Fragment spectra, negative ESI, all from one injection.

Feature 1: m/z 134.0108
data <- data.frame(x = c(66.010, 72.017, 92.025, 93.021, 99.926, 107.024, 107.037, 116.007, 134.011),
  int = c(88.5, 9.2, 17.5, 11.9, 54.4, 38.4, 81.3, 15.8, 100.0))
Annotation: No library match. No formula scored well. The spectrum may be mixed. tR 6.2 min. Energy setting: 40.

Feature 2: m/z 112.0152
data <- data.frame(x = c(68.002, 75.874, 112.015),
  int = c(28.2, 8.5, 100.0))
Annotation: Likely formula C3H3N3O2 ([M-H]-, ion C3H2N3O2-). A better scan would help confirm this. Confidence 0.71. The spectrum may be mixed. tR 6.1 min. Energy setting: 40.
Assigned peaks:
  m/z 112.015 C3H2N3O2- precursor
  m/z 68.002 C2N2O-•
Structure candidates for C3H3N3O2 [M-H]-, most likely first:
  Nitroimidazole, O=[N+]([O-])c1ncc[nH]1, p=28%
  5-nitro-1H-imidazole, O=[N+]([O-])c1cnc[nH]1, p=3%
  other, p=69%

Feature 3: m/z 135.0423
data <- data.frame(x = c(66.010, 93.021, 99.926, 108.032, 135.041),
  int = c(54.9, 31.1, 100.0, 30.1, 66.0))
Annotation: Likely formula C4H4N6 ([M-H]-, ion C4H3N6-). Confidence 0.99. The spectrum may be mixed. tR 6.3 min. Energy setting: 40.
Structure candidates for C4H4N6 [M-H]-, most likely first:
  [1,2,4]triazolo[1,5-a][1,3,5]triazin-7-amine, Nc1ncnc2ncnn12, p=5%
  4,6-diamino-1,3,5-triazine-2-carbonitrile, N#Cc1nc(N)nc(N)n1, p=5%
  N=c1nc2nc[nH]nc-2[nH]1 (in silico), p=3%
  other, p=87%

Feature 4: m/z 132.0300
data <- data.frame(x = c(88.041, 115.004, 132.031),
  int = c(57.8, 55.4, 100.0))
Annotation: The ion is C4H6NO4-. Class: Carboxylic acids and derivatives. A better scan would help confirm this. Confidence 0.98. tR 6.3 min. Energy setting: 20.
Assigned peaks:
  m/z 132.031 C4H6NO4- precursor
  m/z 115.004 C4H3O4- (loss of NH3)
  m/z 88.041 C3H6NO2- (loss of CO2)

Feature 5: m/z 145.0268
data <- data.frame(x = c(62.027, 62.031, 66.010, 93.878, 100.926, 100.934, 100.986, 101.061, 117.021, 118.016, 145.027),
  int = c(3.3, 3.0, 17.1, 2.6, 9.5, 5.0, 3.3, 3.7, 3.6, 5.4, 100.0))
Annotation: Likely formula C5H2N6 ([M-H]-, ion C5HN6-). tR 6.1 min. Energy setting: 40.

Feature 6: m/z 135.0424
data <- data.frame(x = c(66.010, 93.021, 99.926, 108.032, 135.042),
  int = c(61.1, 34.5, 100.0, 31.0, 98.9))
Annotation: Likely formula C4H4N6 ([M-H]-, ion C4H3N6-). Confidence 0.99. The spectrum may be mixed. tR 6.3 min. Energy setting: 40.
Structure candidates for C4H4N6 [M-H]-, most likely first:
  [1,2,4]triazolo[1,5-a][1,3,5]triazin-7-amine, Nc1ncnc2ncnn12, p=5%
  4,6-diamino-1,3,5-triazine-2-carbonitrile, N#Cc1nc(N)nc(N)n1, p=5%
  N=c1nc2nc[nH]nc-2[nH]1 (in silico), p=3%
  other, p=87%

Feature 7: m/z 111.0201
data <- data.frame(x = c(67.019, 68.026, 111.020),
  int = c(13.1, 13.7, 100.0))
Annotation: The ion is C4H3N2O2-. A better scan would help confirm this. tR 6.1 min. Energy setting: 30.

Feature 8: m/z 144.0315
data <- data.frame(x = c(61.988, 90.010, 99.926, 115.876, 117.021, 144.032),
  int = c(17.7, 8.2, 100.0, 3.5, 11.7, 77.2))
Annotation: Tentative composition C6H2N5-. Much of the strong signal is not assigned to this ion. The spectrum may be mixed. tR 6.2 min. Energy setting: 40.

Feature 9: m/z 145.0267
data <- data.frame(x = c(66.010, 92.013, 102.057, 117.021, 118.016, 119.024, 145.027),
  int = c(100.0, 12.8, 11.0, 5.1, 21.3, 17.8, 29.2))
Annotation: Likely formula C5H2N6 ([M-H]-, ion C5HN6-). tR 6.3 min. Energy setting: 40.

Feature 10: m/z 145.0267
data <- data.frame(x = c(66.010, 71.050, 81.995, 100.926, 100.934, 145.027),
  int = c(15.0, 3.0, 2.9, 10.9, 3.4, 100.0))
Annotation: The ion is C5HN6-. A better scan would help confirm this. tR 6.3 min. Energy setting: 40.

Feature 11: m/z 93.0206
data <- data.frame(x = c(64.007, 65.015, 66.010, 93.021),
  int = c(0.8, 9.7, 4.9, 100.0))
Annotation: Likely formula C3H2N4 ([M-H]-, ion C3HN4-). tR 6.3 min. Energy setting: 40.

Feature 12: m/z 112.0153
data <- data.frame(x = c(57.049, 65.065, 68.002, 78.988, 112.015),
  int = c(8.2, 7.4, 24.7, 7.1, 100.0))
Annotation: Likely formula C3H3N3O2 ([M-H]-, ion C3H2N3O2-). Confidence 0.77. The spectrum may be mixed. tR 6.3 min. Energy setting: 40.
Assigned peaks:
  m/z 112.015 C3H2N3O2- precursor
  m/z 68.002 C2N2O-•
Structure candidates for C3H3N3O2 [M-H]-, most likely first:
  Nitroimidazole, O=[N+]([O-])c1ncc[nH]1, p=37%
  5-nitro-1H-imidazole, O=[N+]([O-])c1cnc[nH]1, p=4%
  other, p=59%

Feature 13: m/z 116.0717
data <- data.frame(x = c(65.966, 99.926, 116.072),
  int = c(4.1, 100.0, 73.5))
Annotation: Tentative composition C5H10NO2-. A better scan would help confirm this. tR 6.3 min. Energy setting: 30.

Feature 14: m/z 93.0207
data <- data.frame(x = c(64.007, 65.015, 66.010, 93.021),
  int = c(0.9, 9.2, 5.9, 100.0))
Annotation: Likely formula C3H2N4 ([M-H]-, ion C3HN4-). tR 6.2 min. Energy setting: 40.

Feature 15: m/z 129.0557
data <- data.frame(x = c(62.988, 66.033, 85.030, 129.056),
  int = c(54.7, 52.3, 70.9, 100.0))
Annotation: The ion is C6H9O3-. The spectrum may be mixed. tR 6.3 min. Energy setting: 30.

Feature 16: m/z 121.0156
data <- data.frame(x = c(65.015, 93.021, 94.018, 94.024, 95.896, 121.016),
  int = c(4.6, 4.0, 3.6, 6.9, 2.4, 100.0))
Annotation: Tentative composition C4HN4O-. tR 6.2 min. Energy setting: 40.

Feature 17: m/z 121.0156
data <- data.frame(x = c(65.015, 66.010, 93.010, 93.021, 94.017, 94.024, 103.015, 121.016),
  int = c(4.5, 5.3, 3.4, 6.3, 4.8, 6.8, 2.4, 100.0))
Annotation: Tentative composition C4HN4O-. tR 6.3 min. Energy setting: 40.

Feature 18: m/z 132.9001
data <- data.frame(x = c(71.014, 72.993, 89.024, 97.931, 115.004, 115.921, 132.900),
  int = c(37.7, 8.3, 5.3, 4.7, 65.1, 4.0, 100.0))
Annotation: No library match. No formula scored well. The spectrum may be mixed. tR 6.2 min. Energy setting: 40.

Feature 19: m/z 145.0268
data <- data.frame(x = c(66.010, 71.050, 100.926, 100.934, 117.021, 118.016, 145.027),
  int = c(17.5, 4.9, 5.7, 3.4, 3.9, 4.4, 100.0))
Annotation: Likely formula C5H2N6 ([M-H]-, ion C5HN6-). tR 6.2 min. Energy setting: 40.

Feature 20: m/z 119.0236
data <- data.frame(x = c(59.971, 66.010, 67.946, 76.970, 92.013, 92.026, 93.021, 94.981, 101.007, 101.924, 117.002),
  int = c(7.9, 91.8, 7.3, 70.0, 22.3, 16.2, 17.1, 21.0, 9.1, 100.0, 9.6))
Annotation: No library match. No formula scored well. The spectrum may be mixed. tR 6.4 min. Energy setting: 40.

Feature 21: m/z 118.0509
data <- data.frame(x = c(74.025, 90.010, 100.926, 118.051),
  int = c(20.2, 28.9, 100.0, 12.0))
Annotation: The ion is C4H8NO3-. The spectrum may be mixed. tR 6.1 min. Energy setting: 25.

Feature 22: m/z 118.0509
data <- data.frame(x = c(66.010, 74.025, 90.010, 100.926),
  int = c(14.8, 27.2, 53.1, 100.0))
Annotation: The ion is C4H8NO3-. The spectrum may be mixed. tR 6.3 min. Energy setting: 25.

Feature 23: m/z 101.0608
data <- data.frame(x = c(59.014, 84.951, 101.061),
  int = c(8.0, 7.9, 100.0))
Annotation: Likely formula C5H10O2 ([M-H]-, ion C5H9O2-). A better scan would help confirm this. Confidence 0.78. The spectrum may be mixed. tR 6.3 min. Energy setting: 50.
Assigned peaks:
  m/z 101.061 C5H9O2- precursor
  m/z 59.014 C2H3O2- (loss of C3H6)
Structure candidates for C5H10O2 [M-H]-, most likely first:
  Methyl isobutyrate, COC(=O)C(C)C, p=13%
  other, p=87%

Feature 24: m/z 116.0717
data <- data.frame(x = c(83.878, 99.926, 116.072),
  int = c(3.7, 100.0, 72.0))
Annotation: Tentative composition C5H10NO2-. A better scan would help confirm this. tR 6.3 min. Energy setting: 30.

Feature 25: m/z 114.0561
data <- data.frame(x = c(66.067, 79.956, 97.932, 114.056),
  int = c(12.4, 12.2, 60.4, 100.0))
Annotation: Tentative composition C5H8NO2-. tR 6.1 min. Energy setting: 40.

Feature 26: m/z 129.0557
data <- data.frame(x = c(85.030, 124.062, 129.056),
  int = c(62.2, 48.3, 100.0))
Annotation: The ion is C6H9O3-. A better scan would help confirm this. Confidence 0.98. The spectrum may be mixed. tR 6.2 min. Energy setting: 30.
Assigned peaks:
  m/z 129.056 C6H9O3- precursor
  m/z 85.030 C4H5O2- (loss of C2H4O)

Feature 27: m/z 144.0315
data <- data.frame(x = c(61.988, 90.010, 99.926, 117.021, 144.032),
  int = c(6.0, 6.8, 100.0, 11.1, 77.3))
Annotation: Tentative composition C6H2N5-. The spectrum may be mixed. tR 6.1 min. Energy setting: 40.

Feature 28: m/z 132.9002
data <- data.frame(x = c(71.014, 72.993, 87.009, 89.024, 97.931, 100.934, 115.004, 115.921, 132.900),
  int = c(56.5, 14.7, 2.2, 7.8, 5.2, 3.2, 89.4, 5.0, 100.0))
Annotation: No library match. No formula scored well. The spectrum may be mixed. tR 6.3 min. Energy setting: 40.

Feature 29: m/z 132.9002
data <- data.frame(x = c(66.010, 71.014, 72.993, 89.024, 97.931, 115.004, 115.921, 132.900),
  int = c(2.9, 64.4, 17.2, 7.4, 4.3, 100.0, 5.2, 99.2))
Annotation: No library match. No formula scored well. The spectrum may be mixed. tR 6.3 min. Energy setting: 40.

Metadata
Acquired on: Thermo Orbitrap Exploris 120
Preparation in this study: Cells extracted with cold 80% methanol, sonicated, dried under nitrogen and reconstituted. HILIC ( Atlantis Premier BEH Z-HILIC) on Orbitrap Exploris 120, negative ESI, m/z 70-1050, MS2 HCD.
Sample metadata: run type: pooled QC; chromatography: HILIC; Atlantis Premier BEH Z-HILIC Column (2.1 × 100 mm, 1.7 μm); material: Colon
Dataset: Metabolic Flux Analysis of Glycolysis and the Pentose Phosphate Pathway Using U-¹³C-Glucose Stable Isotope Tracing in WT type and TIGAR-knockout HIEC-6 cells
Accession: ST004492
